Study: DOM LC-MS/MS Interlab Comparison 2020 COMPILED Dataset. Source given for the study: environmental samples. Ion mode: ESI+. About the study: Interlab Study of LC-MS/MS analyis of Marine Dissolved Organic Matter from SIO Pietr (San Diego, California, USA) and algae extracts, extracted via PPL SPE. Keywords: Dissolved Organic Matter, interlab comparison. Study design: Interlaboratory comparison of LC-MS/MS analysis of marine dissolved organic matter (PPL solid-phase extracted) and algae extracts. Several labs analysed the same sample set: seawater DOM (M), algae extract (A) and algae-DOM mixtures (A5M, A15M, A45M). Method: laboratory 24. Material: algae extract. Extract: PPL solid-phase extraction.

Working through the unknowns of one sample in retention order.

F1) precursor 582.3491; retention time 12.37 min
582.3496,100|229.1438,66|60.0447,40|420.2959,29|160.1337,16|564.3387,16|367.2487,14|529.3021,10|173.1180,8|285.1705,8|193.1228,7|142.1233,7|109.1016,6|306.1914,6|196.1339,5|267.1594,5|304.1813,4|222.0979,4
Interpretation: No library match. No formula scored well. Losses from the precursor: H2O to 564.3387, C6H10O5 to 420.2959. By mass alone: 160.1337 C8H18NO2+, 142.1233 C8H16NO+, 60.0447 C2H6NO+.

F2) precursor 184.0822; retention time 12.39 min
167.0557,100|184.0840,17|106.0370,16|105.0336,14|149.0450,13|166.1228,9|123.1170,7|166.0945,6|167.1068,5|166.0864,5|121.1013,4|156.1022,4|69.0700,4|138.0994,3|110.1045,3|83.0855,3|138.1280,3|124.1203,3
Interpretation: Reads as siloxane background ion. Estimated probability 0.95.

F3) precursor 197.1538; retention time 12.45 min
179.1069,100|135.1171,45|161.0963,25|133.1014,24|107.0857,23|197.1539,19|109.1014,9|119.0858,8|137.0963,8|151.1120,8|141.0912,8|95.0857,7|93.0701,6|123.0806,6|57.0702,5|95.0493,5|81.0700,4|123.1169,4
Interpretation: Fragment formulas: 135.1171 C10H15+, 133.1014 C10H13+, 109.1014 C8H13+, 107.0857 C8H11+. Composition C12H21O2+; not identified further.

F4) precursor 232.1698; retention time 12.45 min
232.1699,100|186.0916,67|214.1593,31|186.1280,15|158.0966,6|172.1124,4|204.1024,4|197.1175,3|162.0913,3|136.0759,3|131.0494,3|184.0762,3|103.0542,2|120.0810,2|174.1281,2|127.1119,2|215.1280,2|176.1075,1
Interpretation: Assigned ions: 214.1593 C15H20N+, 186.1280 C13H16N+. C15H22NO+; most likely C15H21NO as [M+H]+. No structure assigned.

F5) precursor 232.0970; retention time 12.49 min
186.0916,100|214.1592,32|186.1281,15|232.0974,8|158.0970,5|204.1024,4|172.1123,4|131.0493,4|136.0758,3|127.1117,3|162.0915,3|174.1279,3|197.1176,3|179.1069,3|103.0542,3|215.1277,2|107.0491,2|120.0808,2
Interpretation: Fragment formulas: 204.1024 C12H14NO2+, 186.0916 C12H12NO+, 158.0970 C11H12N+. C13H14NO3+; most likely C13H13NO3 as [M+H]+. No structure assigned. Estimated probability 0.83.

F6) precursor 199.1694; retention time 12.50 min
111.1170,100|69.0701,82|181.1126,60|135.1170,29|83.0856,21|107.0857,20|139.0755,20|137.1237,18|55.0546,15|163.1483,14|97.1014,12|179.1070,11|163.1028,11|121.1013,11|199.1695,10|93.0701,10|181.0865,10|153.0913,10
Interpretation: Assigned ions: 135.1170 C10H15+, 111.1170 C8H15+, 107.0857 C8H11+, 83.0856 C6H11+, 69.0701 C5H9+, 55.0546 C4H7+. [M+H]+ of C12H22O2; a weak lead is 5-Dodecanolide, CCCCCCCC1CCCC(=O)O1 or something close to it. Class: Lactones. Estimated probability 0.55.
Candidates for C12H22O2 [M+H]+, with the chance of each: 5-Dodecanolide, CCCCCCCC1CCCC(=O)O1: 0.25; 5,5-dibutyloxolan-2-one, CCCCC1(CCCC)CCC(=O)O1: 0.07; other: 0.68

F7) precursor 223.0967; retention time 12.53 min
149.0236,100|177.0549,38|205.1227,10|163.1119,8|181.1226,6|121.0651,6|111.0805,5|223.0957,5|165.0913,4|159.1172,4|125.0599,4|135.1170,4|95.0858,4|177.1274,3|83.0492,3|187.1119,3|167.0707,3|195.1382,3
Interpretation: Main product ions: 177.0549 C10H9O3+, 149.0236 C8H5O3+, 121.0651 C8H9O+. [M+H]+ of C12H14O4; a weak lead is Diethyl phthalate, CCOC(=O)c1ccccc1C(=O)OCC or something close to it. Estimated probability 0.60.
Candidates for C12H14O4 [M+H]+, with the chance of each: Diethyl phthalate, CCOC(=O)c1ccccc1C(=O)OCC: 0.23; other: 0.77

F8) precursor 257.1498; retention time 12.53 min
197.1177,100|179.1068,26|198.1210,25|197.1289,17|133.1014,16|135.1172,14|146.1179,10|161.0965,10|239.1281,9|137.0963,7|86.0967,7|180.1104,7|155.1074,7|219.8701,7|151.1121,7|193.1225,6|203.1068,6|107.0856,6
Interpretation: C12H21N2O4+; most likely C12H20N2O4 as [M+H]+. No structure assigned. Class: Carboxylic acids and derivatives. This scan alone may not settle the call. Estimated probability 0.77.

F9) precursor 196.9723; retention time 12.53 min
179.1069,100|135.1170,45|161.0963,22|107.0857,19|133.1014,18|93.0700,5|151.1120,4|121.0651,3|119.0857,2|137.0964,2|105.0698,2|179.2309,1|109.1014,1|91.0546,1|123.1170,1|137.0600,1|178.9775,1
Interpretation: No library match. No formula scored well.

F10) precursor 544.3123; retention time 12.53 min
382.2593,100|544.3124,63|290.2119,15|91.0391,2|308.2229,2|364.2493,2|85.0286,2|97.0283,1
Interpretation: Assigned ions: 382.2593 C21H36NO5+, 290.2119 C18H28NO2+. Ion formula probably C27H46NO10+. Estimated probability 0.68.

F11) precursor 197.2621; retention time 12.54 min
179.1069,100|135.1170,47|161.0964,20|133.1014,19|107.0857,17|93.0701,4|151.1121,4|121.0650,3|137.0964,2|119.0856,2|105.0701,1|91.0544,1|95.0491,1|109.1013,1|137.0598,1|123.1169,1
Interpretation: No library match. No formula scored well.

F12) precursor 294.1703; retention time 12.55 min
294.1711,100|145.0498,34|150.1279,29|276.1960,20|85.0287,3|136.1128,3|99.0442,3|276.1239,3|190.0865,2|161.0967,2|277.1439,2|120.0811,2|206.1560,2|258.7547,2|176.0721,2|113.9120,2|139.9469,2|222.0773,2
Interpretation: Fragments: 150.1279 C10H16N+, 145.0498 C6H9O4+. Ion formula probably C16H24NO4+. Estimated probability 0.81.

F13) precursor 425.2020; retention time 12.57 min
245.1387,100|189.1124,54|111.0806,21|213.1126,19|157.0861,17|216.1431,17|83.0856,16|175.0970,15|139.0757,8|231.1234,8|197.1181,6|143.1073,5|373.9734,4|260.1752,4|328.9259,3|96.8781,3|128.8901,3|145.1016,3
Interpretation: Assigned ions: 245.1387 C12H21O5+, 189.1124 C9H17O4+, 111.0806 C7H11O+. A weak lead: MGMG 9:1;O2, C18H32O11, [M+H]+. Estimated probability 0.64.

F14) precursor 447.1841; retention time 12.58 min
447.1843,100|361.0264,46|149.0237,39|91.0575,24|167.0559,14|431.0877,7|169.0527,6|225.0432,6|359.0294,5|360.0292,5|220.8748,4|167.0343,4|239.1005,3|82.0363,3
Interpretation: Composition C18H32NaO11+; not identified further. This ion alone may not settle the call.

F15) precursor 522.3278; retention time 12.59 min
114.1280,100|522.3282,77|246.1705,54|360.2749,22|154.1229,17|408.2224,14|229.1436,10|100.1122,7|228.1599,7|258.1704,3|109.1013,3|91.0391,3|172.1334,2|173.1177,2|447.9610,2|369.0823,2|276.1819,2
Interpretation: Main product ions: 246.1705 C12H24NO4+, 114.1280 C7H16N+. Ion formula probably C25H48NO10+. Estimated probability 0.58.

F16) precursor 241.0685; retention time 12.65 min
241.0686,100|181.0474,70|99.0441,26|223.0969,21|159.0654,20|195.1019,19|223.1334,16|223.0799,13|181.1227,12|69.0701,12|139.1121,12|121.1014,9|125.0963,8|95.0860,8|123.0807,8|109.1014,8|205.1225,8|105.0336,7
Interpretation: Fragments: 181.0474 C7H10NaO4+, 159.0654 C7H11O4+, 123.0807 C8H11O+, 99.0441 C5H7O2+, 95.0860 C7H11+, 69.0701 C5H9+. Ion formula probably C9H14NaO6+. Estimated probability 0.69.
Candidates for C9H14O6 [M+Na]+, with the chance of each: triacetin, CC(=O)OCC(COC(C)=O)OC(C)=O: 0.25; other: 0.75

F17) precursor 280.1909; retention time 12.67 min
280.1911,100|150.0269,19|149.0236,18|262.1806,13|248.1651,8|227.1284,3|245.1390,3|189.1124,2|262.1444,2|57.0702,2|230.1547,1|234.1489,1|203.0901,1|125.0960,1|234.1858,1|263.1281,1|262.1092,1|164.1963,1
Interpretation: Peaks explained: 262.1806 C16H24NO2+, 248.1651 C15H22NO2+, 149.0236 C8H5O3+, 57.0702 C4H9+. Ion formula probably C16H26NO3+. Estimated probability 0.58.

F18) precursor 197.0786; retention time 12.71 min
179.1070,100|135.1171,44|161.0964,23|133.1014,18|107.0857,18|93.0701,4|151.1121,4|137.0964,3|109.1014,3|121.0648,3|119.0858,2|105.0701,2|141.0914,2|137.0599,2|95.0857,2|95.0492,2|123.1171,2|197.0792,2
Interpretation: Ion formula probably C8H14NaO4+. Some main peaks are unassigned, so the spectrum may be mixed.

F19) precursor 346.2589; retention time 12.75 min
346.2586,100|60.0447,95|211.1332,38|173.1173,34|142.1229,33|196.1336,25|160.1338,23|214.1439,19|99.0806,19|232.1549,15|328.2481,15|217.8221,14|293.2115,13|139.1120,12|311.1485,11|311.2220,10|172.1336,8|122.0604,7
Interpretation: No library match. Tentative formulas, best first: C18H36NO5+ (score 0.89, explains 78%). If right, neutral C18H35NO5, [M+H]+. If C18H36NO5+: main product ions: 173.1173 C9H17O3+, 142.1229 C8H16NO+, 60.0447 C2H6NO+. Losses from the precursor: H2O to 328.2481, H2O + NH3 to 311.2220.

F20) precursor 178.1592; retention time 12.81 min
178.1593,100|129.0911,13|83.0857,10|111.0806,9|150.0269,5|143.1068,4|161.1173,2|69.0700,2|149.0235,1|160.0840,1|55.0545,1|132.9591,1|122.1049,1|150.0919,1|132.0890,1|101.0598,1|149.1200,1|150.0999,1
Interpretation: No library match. No formula scored well. By mass alone: 83.0857 C6H11+, 69.0700 C5H9+, 55.0545 C4H7+.

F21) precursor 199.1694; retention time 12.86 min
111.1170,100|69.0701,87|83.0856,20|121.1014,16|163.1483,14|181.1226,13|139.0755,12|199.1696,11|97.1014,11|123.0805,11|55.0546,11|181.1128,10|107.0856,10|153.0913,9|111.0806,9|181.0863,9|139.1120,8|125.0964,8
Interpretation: C12H23O2+; most likely C12H22O2 as [M+H]+. No structure assigned. Estimated probability 0.89.

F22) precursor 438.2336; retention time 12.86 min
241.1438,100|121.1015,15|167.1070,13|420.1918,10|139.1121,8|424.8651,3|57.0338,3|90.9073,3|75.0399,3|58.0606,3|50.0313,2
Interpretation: Assigned ions: 241.1438 C13H21O4+, 167.1070 C10H15O2+, 139.1121 C9H15O+. Ion formula probably C19H36NO10+. Estimated probability 0.86.

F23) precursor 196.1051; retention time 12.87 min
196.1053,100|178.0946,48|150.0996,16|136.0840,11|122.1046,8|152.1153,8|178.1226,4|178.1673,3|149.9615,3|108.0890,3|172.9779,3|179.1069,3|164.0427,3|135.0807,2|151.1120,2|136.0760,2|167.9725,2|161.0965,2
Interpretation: Composition C11H15O3+; not identified further. The selected precursor is its M+1 isotope peak.

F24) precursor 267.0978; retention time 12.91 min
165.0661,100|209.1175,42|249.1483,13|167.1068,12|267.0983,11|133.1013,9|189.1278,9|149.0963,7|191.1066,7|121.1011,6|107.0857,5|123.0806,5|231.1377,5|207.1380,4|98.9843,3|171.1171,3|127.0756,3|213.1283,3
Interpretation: Fragment formulas: 167.1068 C10H15O2+, 165.0661 C8H9N2O2+, 149.0963 C10H13O+, 133.1013 C10H13+. Ion formula probably C12H15N2O5+. Estimated probability 0.51.

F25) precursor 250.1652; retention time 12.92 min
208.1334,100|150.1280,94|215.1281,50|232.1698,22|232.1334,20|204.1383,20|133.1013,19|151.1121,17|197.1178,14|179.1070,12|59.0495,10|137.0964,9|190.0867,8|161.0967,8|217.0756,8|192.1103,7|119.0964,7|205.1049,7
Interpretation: Composition C11H24NO5+; not identified further. This ion alone may not settle the call. Estimated probability 0.98.
